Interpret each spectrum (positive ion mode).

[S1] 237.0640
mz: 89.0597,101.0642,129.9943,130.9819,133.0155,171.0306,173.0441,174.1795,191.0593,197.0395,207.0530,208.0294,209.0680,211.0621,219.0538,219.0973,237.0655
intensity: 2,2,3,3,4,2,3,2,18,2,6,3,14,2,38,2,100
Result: Reads as metal adduct ion. (p = 0.87). RT 0.9 min.

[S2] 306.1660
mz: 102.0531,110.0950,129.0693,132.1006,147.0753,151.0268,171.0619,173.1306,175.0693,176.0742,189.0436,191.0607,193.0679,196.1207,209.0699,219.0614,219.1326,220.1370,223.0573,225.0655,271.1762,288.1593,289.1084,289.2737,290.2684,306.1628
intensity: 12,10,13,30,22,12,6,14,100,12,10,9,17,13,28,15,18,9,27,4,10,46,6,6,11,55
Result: The ion is C12H24N3O6+. This scan alone may not settle the call. RT 0.9 min.

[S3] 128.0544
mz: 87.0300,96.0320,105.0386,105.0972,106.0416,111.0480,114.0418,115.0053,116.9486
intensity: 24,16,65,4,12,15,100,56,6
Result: Ion formula probably C6H10NS+. This scan alone may not settle the call. Much of the strong signal is not assigned to this ion. RT 0.9 min.

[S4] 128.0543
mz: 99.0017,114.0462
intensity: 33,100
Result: Ion formula probably C6H10NS+. This scan alone may not settle the call. Much of the strong signal is not assigned to this ion. RT 0.9 min.

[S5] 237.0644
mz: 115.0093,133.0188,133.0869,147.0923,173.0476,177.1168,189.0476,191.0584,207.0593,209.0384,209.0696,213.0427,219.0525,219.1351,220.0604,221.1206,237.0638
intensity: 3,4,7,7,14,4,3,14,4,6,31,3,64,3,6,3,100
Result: Reads as metal adduct ion. (p = 0.87). RT 0.9 min.

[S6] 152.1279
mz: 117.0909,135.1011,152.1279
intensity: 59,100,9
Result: Ion C6H18NO3+, likely [M+NH4]+ of C6H14O3; structure open. (p = 0.81). RT 0.9 min.
Candidates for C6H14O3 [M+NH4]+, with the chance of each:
  1,1'-oxydi-2-propanol, CC(O)COCC(C)O, p=17%
  poly(propylene glycol) macromolecule, CC(O)COC(C)CO, p=12%
  3-(3-hydroxypropoxy)propan-1-ol, OCCCOCCCO, p=7%
  not listed, p=64%
Annotated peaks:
  152.1279 = precursor
  135.1011 = C6H15O3+ (loss of NH3)
  117.0909 = C6H13O2+ (loss of H2O + NH3)

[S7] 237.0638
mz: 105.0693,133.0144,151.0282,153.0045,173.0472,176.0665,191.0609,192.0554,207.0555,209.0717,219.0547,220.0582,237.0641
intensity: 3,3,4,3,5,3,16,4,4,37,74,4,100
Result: Ion formula probably C14H9N2O2+. This scan alone may not settle the call. (p = 0.64). RT 0.8 min.
Candidates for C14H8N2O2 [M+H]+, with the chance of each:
  O=c1[nH]c2cc3c4c(cccc4c2[nH]c1=O)C=C3, p=15%
  O=c1ccc2nc(O)cc3c4ccccc4n1c23, p=6%
  O=c1cccc(C#CC#Cc2cccc(=O)[nH]2)[nH]1, p=5%
  not listed, p=74%
Annotated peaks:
  237.0641 = precursor
  209.0717 = C13H9N2O+ (loss of CO)
  207.0555 = C13H7N2O+ (loss of CH2O)
  191.0609 = C13H7N2+ (loss of CH2O2)

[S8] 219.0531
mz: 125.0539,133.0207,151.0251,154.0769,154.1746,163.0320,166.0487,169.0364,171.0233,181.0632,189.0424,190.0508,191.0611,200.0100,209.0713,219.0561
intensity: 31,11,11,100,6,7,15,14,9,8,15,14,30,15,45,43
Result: Likely calcium adduct ion: CaC7H15O5+. This scan alone may not settle the call. (p = 0.89). RT 1.1 min.

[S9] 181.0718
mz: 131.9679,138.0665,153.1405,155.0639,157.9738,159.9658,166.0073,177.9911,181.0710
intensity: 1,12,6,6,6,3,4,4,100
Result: [M+H]+ of C7H8N4O2; best candidate, uncertain: Theobromine, Cn1cnc2c1c(=O)[nH]c(=O)n2C. RT 1.0 min.

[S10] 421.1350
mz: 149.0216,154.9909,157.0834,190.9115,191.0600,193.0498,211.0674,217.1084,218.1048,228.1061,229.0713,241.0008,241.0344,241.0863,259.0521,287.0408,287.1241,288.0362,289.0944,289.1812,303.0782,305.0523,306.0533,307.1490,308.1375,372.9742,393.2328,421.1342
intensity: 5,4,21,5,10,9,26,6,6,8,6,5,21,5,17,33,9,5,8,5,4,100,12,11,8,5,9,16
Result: Candidate ion formulas, none certain: C18H21N4O8+ 0.13. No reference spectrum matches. RT 0.9 min.

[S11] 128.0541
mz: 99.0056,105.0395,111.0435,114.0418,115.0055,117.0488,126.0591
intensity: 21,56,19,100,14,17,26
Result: Ion formula probably C6H10NS+. This scan alone may not settle the call. Much of the strong signal is not assigned to this ion. RT 0.9 min.

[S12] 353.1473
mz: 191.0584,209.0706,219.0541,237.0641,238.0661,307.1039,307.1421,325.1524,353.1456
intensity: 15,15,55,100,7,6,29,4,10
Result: Ion formula probably C20H21N2O4+. (p = 0.71). RT 0.8 min.
Annotated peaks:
  325.1524 = C19H21N2O3+ (loss of CO)
  307.1421 = C19H19N2O2+ (loss of CH2O2)
  237.0641 = C14H9N2O2+
  209.0706 = C13H9N2O+

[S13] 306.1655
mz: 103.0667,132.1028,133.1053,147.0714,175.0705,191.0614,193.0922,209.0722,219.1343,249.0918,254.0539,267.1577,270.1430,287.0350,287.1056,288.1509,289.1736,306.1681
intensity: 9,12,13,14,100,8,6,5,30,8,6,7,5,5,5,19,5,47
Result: Ion C12H24N3O6+, likely [M+H]+ of C12H23N3O6; structure open. This scan alone may not settle the call. (p = 0.89). RT 0.9 min.
Candidates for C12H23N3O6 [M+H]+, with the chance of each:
  Ser-Ser-Leu, CC(C)CC(NC(=O)C(CO)NC(=O)C(N)CO)C(=O)O, p=12%
  Ser-Ser-Ile, CCC(C)C(NC(=O)C(CO)NC(=O)C(N)CO)C(=O)O, p=10%
  not listed, p=78%
Annotated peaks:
  306.1681 = precursor
  270.1430 = C12H20N3O4+ (loss of 2 H2O)
  267.1577 = C10H23N2O6+ (loss of C2HN)
  219.1343 = C9H19N2O4+ (loss of C3H5NO2)
  175.0705 = C6H11N2O4+
  132.1028 = C6H14NO2+

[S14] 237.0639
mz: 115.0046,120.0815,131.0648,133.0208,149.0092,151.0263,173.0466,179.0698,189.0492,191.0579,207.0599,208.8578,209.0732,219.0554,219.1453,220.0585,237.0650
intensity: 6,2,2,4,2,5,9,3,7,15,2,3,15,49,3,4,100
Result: Ion C14H9N2O2+, likely [M+H]+ of C14H8N2O2; structure open. This scan alone may not settle the call. (p = 0.83). RT 0.9 min.
Candidates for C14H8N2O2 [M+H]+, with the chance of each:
  O=c1[nH]c2cc3c4c(cccc4c2[nH]c1=O)C=C3, p=22%
  O=c1ccc2nc(O)cc3c4ccccc4n1c23, p=9%
  O=c1cccc(C#CC#Cc2cccc(=O)[nH]2)[nH]1, p=7%
  not listed, p=62%
Annotated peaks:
  237.0650 = precursor
  209.0732 = C13H9N2O+ (loss of CO)

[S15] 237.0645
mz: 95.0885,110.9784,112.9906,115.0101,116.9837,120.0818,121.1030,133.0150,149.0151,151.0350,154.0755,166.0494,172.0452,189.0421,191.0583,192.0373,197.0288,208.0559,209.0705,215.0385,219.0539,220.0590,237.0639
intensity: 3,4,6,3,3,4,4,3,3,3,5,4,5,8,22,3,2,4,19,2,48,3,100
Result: Reads as metal adduct ion. (p = 0.87). RT 0.9 min.

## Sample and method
Organism: Homo sapiens
Instrument: maXis
Method: C18 reverse phase, ESI positive, maXis
Extract: ethanol-water 1:1
Material: facial skin swab
Clinical group: healthy
Data set: Shiseido skin samples
Tags: skin, beauty products
